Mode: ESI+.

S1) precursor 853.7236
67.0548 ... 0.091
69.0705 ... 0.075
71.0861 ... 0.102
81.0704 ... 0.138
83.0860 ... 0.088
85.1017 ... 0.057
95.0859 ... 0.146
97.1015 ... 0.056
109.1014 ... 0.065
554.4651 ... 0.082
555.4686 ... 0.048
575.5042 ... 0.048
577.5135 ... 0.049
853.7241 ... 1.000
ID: Likely formula C53H98O6 ([M+Na]+, ion C53H98NaO6+). Confidence 0.71. tR 1115 s.
Peak formulas, by exact mass: 67.0548 C5H7+; 69.0705 C5H9+; 71.0861 C5H11+; 81.0704 C6H9+; 83.0860 C6H11+; 85.1017 C6H13+; 95.0859 C7H11+; 97.1015 C7H13+; 109.1014 C8H13+; 575.5042 C37H67O4+; 853.7241 C53H98NaO6+ precursor

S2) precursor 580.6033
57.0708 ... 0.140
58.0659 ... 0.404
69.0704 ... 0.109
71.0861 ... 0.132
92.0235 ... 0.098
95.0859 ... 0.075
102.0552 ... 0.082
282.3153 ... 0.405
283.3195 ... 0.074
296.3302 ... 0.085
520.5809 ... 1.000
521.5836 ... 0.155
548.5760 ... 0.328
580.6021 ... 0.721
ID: Best ion formula, uncertain: C38H78NO2+. A better scan would help confirm this. Confidence 0.70. tR 1117 s.
Peak formulas, by exact mass: 57.0708 C4H9+; 58.0659 C3H8N+; 69.0704 C5H9+; 71.0861 C5H11+; 95.0859 C7H11+; 102.0552 C4H8NO2+; 282.3153 C19H40N+; 548.5760 C37H74NO+ loss of CH4O; 580.6021 C38H78NO2+ precursor

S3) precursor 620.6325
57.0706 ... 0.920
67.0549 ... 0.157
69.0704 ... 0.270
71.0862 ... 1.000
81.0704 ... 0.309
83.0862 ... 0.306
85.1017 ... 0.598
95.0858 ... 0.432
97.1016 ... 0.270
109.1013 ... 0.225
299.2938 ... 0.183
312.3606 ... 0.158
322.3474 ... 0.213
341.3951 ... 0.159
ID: Fragments with one fitting formula: 109.1013 C8H13+, 97.1016 C7H13+, 95.0858 C7H11+, 85.1017 C6H13+, 83.0862 C6H11+, 81.0704 C6H9+, 71.0862 C5H11+, 69.0704 C5H9+. tR 1120 s.

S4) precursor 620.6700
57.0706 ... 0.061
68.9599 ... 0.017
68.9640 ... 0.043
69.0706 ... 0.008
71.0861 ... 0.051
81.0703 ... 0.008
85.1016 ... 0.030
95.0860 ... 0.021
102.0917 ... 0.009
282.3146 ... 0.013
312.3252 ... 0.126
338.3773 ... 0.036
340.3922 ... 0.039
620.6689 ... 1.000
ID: Fragments with one fitting formula: 102.0917 C5H12NO+, 95.0860 C7H11+, 85.1016 C6H13+, 81.0703 C6H9+, 71.0861 C5H11+. tR 1125 s.

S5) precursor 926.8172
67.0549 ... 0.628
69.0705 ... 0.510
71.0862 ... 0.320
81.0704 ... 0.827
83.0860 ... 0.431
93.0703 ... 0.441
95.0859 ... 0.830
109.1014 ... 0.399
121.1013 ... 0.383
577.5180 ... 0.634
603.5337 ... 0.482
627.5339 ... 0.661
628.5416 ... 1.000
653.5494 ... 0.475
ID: Ion formula C59H108NO6+; adduct and structure open. Likely class: Glycerolipids. Confidence 1.00. tR 1125 s.
Peak formulas, by exact mass: 67.0549 C5H7+; 69.0705 C5H9+; 71.0862 C5H11+; 81.0704 C6H9+; 83.0860 C6H11+; 93.0703 C7H9+; 95.0859 C7H11+; 109.1014 C8H13+; 121.1013 C9H13+; 627.5339 C41H71O4+

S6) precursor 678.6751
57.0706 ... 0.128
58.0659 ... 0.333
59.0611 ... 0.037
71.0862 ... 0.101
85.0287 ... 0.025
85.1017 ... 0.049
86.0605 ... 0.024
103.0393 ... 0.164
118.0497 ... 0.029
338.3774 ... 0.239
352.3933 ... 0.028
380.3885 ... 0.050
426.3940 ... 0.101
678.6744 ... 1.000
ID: Best ion formula, uncertain: C44H88NO3+. Confidence 0.69. tR 1128 s.
Peak formulas, by exact mass: 57.0706 C4H9+; 58.0659 C3H8N+; 71.0862 C5H11+; 85.0287 C4H5O2+; 85.1017 C6H13+; 86.0605 C4H8NO+; 103.0393 C4H7O3+; 118.0497 C4H8NO3+; 352.3933 C24H50N+; 380.3885 C25H50NO+; 426.3940 C26H52NO3+; 678.6744 C44H88NO3+ precursor

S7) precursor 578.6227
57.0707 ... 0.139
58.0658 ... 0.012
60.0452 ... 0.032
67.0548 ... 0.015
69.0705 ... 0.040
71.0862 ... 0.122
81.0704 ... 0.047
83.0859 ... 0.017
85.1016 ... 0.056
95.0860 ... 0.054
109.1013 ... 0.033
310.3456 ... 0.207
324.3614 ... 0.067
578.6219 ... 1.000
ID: Best ion formula, uncertain: C39H80NO+. Confidence 0.76. tR 1128 s.
Peak formulas, by exact mass: 57.0707 C4H9+; 58.0658 C3H8N+; 60.0452 C2H6NO+; 67.0548 C5H7+; 69.0705 C5H9+; 71.0862 C5H11+; 81.0704 C6H9+; 83.0859 C6H11+; 85.1016 C6H13+; 95.0860 C7H11+; 109.1013 C8H13+; 578.6219 C39H80NO+ precursor

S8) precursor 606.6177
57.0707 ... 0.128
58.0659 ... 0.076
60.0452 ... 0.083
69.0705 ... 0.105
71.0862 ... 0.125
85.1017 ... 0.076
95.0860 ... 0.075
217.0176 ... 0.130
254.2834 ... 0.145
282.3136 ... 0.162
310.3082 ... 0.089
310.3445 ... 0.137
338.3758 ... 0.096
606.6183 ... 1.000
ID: Fragments with one fitting formula: 95.0860 C7H11+, 85.1017 C6H13+, 69.0705 C5H9+. tR 1133 s.

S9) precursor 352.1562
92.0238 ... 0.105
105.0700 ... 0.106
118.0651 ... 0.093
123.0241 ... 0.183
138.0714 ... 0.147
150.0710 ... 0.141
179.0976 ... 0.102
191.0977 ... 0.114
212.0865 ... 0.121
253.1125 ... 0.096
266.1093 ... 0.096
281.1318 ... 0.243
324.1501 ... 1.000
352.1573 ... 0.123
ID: Fragments with one fitting formula: 118.0651 C8H8N+, 105.0700 C8H9+. tR 1134 s.

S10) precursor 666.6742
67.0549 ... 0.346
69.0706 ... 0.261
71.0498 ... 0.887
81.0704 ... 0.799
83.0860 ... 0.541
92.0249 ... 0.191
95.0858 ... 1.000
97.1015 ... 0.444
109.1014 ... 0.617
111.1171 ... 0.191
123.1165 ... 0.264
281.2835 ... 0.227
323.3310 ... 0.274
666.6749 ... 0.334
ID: Candidate ion formulas, none certain: C43H88NO3+ (score 0.94, explains 58%). Top candidate: [M+H]+ of C43H87NO3. If C43H88NO3+: peaks explained: 323.3310 C22H43O+, 281.2835 C19H37O+, 123.1165 C9H15+, 111.1171 C8H15+, 109.1014 C8H13+, 97.1015 C7H13+, 95.0858 C7H11+, 83.0860 C6H11+, 81.0704 C6H9+, 71.0498 C4H7O+, 69.0706 C5H9+, 67.0549 C5H7+. tR 1136 s.

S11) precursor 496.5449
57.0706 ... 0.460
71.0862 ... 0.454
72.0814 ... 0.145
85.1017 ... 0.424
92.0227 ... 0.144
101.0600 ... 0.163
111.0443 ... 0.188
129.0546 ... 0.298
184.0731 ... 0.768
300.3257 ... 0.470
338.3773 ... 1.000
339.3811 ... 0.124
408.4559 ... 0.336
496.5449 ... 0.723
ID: Fragments with one fitting formula: 129.0546 C6H9O3+, 111.0443 C6H7O2+, 101.0600 C5H9O2+, 85.1017 C6H13+, 72.0814 C4H10N+, 71.0862 C5H11+. tR 1145 s.

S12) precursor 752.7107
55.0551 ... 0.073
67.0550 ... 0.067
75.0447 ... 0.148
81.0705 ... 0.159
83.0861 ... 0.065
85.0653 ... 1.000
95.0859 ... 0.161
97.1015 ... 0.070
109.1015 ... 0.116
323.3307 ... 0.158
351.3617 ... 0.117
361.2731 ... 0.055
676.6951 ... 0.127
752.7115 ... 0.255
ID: Best ion formula, uncertain: C47H94NO5+. tR 1147 s.
Peak formulas, by exact mass: 55.0551 C4H7+; 67.0550 C5H7+; 75.0447 C3H7O2+; 81.0705 C6H9+; 83.0861 C6H11+; 85.0653 C5H9O+; 95.0859 C7H11+; 97.1015 C7H13+; 109.1015 C8H13+; 323.3307 C22H43O+; 351.3617 C24H47O+; 752.7115 C47H94NO5+ precursor

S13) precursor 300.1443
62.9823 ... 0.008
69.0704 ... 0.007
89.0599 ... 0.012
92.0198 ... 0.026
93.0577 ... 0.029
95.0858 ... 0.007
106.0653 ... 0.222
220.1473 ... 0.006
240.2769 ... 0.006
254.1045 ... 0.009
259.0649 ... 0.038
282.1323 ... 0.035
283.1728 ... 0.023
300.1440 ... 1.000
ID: Candidate ion formulas, none certain: C14H22NO6+ (score 0.78, explains 45%). Top candidate: [M+H]+ of C14H21NO6. If C14H22NO6+: assigned ions: 106.0653 C7H8N+, 89.0599 C4H9O2+. tR 1155 s.

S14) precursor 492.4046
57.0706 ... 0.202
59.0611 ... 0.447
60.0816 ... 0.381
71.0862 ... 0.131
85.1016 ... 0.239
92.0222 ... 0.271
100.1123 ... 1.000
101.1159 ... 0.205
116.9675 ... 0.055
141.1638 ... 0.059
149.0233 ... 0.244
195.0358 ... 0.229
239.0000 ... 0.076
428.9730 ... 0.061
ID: Best ion formula, uncertain: C30H54NO4+. This spectrum alone may not be enough to confirm it. Confidence 0.62. tR 1156 s.
Peak formulas, by exact mass: 57.0706 C4H9+; 71.0862 C5H11+; 85.1016 C6H13+; 141.1638 C10H21+; 149.0233 C8H5O3+

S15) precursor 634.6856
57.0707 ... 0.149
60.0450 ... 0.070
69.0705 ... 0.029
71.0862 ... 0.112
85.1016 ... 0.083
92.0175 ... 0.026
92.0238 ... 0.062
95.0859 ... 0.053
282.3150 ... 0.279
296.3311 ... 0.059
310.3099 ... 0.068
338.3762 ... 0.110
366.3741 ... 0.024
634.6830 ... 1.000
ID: Fragments with one fitting formula: 95.0859 C7H11+, 85.1016 C6H13+, 69.0705 C5H9+, 60.0450 C2H6NO+. tR 1162 s.

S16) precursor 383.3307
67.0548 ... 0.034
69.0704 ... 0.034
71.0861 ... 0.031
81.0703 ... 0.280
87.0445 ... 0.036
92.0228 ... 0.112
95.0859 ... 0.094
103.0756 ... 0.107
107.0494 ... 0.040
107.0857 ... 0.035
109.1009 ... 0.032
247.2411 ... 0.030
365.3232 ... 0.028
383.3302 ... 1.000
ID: Likely formula C27H42O ([M+H]+, ion C27H43O+). Likely class: Steroids and steroid derivatives. Confidence 0.71. tR 1163 s.
Peak formulas, by exact mass: 67.0548 C5H7+; 69.0704 C5H9+; 71.0861 C5H11+; 81.0703 C6H9+; 95.0859 C7H11+; 107.0494 C7H7O+; 107.0857 C8H11+; 109.1009 C8H13+; 383.3302 C27H43O+ precursor
Candidates for C27H42O [M+H]+, with the chance of each: 3,5-cholestadien-7-one, CC(C)CCCC(C)C1CCC2C3C(=O)C=C4C=CCCC4(C)C3CCC12C 0.38; CC(C)CCCC(C)C1CCC2C3=CC=C4CC(=O)CCC4(C)C3CCC21C 0.13; CC(C)CCCC(C)C1CCC2C3C(C=O)=C4C=CCCC4(C)C3CCC12C 0.06; CC(C)CCCC(C)C1CCC2C3CC(=O)C4=CC=CCC4(C)C3CCC12C 0.03; something else 0.40

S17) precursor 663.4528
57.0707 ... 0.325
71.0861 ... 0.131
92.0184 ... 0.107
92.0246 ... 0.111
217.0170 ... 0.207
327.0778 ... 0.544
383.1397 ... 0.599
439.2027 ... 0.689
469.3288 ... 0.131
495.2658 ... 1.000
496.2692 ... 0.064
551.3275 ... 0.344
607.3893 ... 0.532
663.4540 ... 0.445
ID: Likely Tris(2,4-di-tert-butylphenyl)phosphate, CC(C)(C)c1ccc(OP(=O)(Oc2ccc(C(C)(C)C)cc2C(C)(C)C)Oc2ccc(C(C)(C)C)cc2C(C)(C)C)c(C(C)(C)C)c1 or a close isomer (C42H63O4P, [M+H]+). tR 1163 s.

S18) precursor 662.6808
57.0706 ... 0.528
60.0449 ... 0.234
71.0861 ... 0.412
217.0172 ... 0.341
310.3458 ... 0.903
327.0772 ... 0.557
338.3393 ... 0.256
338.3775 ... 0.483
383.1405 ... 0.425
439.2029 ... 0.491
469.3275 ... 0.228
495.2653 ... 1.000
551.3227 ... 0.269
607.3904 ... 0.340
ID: Fragments with one fitting formula: 71.0861 C5H11+, 60.0449 C2H6NO+. tR 1174 s.

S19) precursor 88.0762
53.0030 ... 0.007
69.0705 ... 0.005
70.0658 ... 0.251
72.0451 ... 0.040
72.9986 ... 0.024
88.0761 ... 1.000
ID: Ion formula C4H10NO+; adduct and structure open. Confidence 0.92. tR 1175 s.
Peak formulas, by exact mass: 70.0658 C4H8N+ loss of H2O; 72.0451 C3H6NO+ loss of CH4; 88.0761 C4H10NO+ precursor
Candidates, with the chance of each: Diethanolamine, OCCNCCO as [M+H-H2O]+ 0.28; 1,2-dimethylaziridin-2-ol, CN1CC1(C)O as [M+H]+ 0.05; 2-(1-Aziridinyl)ethanol, OCCN1CC1 as [M+H]+ 0.04; something else 0.63

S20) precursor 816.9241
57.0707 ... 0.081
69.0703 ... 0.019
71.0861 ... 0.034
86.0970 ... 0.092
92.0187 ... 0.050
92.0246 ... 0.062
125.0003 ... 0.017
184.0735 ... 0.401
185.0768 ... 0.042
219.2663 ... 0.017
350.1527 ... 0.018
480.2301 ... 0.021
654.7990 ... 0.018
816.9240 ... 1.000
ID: Fragments with one fitting formula: 92.0246 C4H2N3+, 86.0970 C5H12N+, 71.0861 C5H11+. tR 1178 s.

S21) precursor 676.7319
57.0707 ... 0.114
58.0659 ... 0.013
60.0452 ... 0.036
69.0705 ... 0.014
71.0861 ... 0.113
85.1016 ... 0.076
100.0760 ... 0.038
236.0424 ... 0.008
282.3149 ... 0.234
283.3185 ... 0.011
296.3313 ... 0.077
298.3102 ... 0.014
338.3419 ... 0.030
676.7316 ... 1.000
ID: Fragments with one fitting formula: 100.0760 C5H10NO+, 85.1016 C6H13+, 71.0861 C5H11+, 69.0705 C5H9+. tR 1181 s.

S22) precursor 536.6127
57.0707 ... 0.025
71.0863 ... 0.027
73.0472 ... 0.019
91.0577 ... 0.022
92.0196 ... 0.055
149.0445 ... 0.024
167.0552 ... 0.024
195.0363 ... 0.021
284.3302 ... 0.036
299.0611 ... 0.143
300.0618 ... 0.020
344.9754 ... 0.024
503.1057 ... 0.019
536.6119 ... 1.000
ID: Best ion formula, uncertain: C37H78N+. tR 1188 s.

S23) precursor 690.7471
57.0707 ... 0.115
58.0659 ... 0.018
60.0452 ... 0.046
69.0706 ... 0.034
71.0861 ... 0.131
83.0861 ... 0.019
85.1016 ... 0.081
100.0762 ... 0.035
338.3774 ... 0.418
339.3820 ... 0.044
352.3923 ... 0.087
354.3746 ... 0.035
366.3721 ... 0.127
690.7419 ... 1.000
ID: Fragments with one fitting formula: 100.0762 C5H10NO+, 85.1016 C6H13+, 71.0861 C5H11+. tR 1191 s.

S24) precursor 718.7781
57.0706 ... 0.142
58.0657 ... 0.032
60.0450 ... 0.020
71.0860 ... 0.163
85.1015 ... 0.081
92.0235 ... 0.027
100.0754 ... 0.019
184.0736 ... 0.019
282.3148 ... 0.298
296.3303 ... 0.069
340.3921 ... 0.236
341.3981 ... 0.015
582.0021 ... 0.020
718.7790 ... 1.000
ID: Fragments with one fitting formula: 100.0754 C5H10NO+, 85.1015 C6H13+, 71.0860 C5H11+, 60.0450 C2H6NO+, 58.0657 C3H8N+. tR 1194 s.

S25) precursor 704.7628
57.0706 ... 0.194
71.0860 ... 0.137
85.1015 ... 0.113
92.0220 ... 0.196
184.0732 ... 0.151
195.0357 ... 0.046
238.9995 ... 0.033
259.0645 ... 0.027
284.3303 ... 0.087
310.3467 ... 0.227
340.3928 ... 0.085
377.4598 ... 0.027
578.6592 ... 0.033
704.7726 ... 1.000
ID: Fragments with one fitting formula: 85.1015 C6H13+, 71.0860 C5H11+. tR 1195 s.

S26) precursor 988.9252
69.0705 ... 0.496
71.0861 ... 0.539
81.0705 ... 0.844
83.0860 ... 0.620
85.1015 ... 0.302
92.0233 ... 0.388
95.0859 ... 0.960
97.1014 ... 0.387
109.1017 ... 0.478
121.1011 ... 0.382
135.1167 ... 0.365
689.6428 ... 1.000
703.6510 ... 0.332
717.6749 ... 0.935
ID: Ion formula C63H122NO6+; adduct and structure open. Likely class: Glycerolipids. Confidence 0.99. tR 1201 s.
Peak formulas, by exact mass: 69.0705 C5H9+; 71.0861 C5H11+; 81.0705 C6H9+; 83.0860 C6H11+; 85.1015 C6H13+; 95.0859 C7H11+; 97.1014 C7H13+; 109.1017 C8H13+; 121.1011 C9H13+; 135.1167 C10H15+; 703.6510 C45H85NO4+•; 717.6749 C47H89O4+

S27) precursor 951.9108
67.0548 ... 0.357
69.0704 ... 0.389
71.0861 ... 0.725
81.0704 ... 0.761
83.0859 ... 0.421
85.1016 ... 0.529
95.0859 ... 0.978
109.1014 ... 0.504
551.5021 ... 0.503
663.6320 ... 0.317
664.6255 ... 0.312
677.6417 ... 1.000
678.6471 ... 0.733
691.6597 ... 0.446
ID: Best ion formula, uncertain: C60H120NO6+. What was isolated is the M+1 isotope of that ion. Confidence 0.84. tR 1203 s.

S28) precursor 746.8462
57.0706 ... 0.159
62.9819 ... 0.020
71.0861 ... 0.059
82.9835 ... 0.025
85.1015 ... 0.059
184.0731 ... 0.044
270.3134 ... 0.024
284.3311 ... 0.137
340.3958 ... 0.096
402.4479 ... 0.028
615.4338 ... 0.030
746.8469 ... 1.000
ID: Fragments with one fitting formula: 85.1015 C6H13+, 71.0861 C5H11+. tR 1204 s.

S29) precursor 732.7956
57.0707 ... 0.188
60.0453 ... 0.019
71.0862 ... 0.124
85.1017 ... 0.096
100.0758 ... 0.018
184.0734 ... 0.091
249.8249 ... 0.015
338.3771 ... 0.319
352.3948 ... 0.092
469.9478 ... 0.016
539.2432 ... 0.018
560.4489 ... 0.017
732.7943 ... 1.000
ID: Fragments with one fitting formula: 100.0758 C5H10NO+, 85.1017 C6H13+, 71.0862 C5H11+. tR 1210 s.

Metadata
Source: Homo sapiens
Mass spectrometer: Q-Exactive MS
Study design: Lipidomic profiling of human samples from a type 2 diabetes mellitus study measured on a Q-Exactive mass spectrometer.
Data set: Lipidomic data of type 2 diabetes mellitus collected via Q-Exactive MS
Keywords: metabolomics
